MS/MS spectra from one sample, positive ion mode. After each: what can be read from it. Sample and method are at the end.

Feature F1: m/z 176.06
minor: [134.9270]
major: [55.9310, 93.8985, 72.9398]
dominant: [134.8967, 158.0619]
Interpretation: Likely inorganic or metal-containing ion. This scan alone may not settle the call. Estimated probability 0.78. Elutes at 329 s.

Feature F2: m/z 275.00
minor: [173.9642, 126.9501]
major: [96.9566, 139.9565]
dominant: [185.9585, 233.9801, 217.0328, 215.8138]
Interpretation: Likely inorganic or metal-containing ion. This scan alone may not settle the call. Estimated probability 0.78. Elutes at 329 s.

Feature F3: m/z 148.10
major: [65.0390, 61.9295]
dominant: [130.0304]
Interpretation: Likely inorganic or metal-containing ion. This scan alone may not settle the call. Estimated probability 0.78. Elutes at 330 s.

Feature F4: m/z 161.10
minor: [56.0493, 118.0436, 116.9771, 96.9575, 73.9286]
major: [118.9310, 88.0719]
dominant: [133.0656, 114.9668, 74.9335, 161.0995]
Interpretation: Likely inorganic or metal-containing ion. This scan alone may not settle the call. Estimated probability 0.78. Elutes at 330 s.

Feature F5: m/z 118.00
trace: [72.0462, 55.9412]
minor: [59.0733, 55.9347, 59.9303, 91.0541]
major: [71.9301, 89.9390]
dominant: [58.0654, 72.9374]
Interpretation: Likely inorganic or metal-containing ion. Estimated probability 0.80. Elutes at 330 s.

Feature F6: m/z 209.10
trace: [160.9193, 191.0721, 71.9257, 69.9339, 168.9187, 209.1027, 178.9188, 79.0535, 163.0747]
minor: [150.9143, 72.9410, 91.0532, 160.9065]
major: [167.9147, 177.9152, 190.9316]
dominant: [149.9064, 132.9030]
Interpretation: Likely inorganic or metal-containing ion. Estimated probability 0.80. Elutes at 328 s.

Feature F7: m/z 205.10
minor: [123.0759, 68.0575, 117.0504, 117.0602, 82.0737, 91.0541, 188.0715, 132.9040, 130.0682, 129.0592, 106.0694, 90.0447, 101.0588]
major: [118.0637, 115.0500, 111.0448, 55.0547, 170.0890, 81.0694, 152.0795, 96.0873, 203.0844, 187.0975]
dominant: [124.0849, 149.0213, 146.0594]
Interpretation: Likely inorganic or metal-containing ion. This scan alone may not settle the call. Estimated probability 0.78. Elutes at 331 s.

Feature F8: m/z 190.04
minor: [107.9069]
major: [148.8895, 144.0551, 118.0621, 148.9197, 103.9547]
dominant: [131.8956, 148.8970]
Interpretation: Likely inorganic or metal-containing ion. This scan alone may not settle the call. Estimated probability 0.78. Elutes at 329 s.

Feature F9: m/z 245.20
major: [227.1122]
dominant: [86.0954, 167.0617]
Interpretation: Likely inorganic or metal-containing ion. This scan alone may not settle the call. Estimated probability 0.78. Elutes at 329 s.

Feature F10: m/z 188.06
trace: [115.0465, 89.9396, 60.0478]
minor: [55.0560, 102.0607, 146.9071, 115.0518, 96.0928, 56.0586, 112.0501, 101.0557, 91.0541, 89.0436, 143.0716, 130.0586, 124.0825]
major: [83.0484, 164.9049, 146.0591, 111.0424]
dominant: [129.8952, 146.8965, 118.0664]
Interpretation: Likely inorganic or metal-containing ion. This scan alone may not settle the call. Estimated probability 0.78. Elutes at 329 s.

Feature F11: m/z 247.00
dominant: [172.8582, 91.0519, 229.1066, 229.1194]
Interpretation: Likely inorganic or metal-containing ion. This scan alone may not settle the call. Estimated probability 0.78. Elutes at 329 s.

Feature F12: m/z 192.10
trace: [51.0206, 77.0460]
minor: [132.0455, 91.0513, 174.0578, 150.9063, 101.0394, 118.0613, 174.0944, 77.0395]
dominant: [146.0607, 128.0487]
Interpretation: Likely inorganic or metal-containing ion. This scan alone may not settle the call. Estimated probability 0.78. Elutes at 330 s.

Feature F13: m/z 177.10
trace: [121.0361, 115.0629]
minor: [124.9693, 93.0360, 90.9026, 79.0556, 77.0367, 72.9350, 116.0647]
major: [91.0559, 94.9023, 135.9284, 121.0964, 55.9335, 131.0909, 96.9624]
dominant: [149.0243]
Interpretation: Likely inorganic or metal-containing ion. This scan alone may not settle the call. Estimated probability 0.78. Elutes at 330 s.

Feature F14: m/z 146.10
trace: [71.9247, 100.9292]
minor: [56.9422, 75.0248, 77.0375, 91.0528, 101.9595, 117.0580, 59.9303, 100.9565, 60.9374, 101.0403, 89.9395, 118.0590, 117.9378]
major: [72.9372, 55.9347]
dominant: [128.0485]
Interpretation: Likely inorganic or metal-containing ion. This scan alone may not settle the call. Estimated probability 0.78. Elutes at 330 s.

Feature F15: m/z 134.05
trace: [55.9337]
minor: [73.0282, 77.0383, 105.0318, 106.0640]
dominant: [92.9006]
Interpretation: Likely inorganic or metal-containing ion. Estimated probability 0.80. Elutes at 330 s.

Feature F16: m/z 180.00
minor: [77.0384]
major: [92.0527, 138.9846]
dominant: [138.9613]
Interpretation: Likely inorganic or metal-containing ion. This scan alone may not settle the call. Estimated probability 0.78. Elutes at 328 s.

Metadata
Sample origin: Mus musculus
MS platform: ABI Sciex 5600 TripleTOF
Study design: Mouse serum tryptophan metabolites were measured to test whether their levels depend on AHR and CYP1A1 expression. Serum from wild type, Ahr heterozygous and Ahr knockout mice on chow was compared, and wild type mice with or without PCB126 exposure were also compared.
Genotype: wild type
Material: serum
Treatment: none (chow diet)
Sample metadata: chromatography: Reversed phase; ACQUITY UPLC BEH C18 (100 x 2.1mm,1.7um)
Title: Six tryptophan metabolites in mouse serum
